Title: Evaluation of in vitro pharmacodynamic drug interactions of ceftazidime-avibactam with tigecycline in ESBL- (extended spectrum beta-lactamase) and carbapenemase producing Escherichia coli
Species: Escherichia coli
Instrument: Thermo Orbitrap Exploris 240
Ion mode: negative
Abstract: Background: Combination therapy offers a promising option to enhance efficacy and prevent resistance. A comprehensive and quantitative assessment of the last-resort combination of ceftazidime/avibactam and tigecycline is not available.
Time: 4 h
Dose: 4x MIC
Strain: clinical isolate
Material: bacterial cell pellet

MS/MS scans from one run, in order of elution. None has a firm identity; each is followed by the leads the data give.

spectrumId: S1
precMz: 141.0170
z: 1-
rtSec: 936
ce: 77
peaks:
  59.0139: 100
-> Ion formula probably C4H6NaO4-. Another ion of the same compound would help confirm this.
Fragment ions: 59.0139: C2H3O2-

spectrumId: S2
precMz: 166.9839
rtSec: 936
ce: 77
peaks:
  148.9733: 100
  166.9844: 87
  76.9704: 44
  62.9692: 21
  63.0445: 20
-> Reads as inorganic or metal-containing ion.

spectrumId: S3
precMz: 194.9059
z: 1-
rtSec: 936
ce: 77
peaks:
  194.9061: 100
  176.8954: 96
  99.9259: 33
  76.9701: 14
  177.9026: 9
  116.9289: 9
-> Reads as inorganic or metal-containing ion.

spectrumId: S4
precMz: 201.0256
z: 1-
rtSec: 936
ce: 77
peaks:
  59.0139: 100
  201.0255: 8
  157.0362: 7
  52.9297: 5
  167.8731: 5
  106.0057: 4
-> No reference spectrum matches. Tentative formulas, best first: C5H13O4S2- (score 0.08, explains 52%).

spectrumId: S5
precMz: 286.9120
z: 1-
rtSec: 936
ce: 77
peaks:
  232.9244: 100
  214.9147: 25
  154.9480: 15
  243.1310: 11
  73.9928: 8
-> Reads as inorganic or metal-containing ion. This scan alone may not settle the call.

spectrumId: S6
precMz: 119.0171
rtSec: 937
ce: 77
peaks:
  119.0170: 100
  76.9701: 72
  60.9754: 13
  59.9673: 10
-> Ion formula probably C4H7O2S-. Class: Sulfonyls.
Fragment ions: 119.0170: precursor | 76.9701: CHO2S- | 60.9754: CHOS-

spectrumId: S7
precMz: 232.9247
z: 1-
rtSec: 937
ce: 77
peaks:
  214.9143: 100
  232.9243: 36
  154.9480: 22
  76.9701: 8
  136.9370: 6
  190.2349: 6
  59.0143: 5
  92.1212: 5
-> Reads as inorganic or metal-containing ion.

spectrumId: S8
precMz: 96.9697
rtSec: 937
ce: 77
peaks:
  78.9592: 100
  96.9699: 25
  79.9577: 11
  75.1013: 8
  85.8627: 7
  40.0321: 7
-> Ion formula probably CH2ClO3-. This scan alone may not settle the call.
Fragment ions: 96.9699: precursor | 78.9592: CClO2-
Chance of each structure for CH3ClO3 [M-H]-: chloromethanetriol, OC(O)(O)Cl (0.21) | something else (0.79)
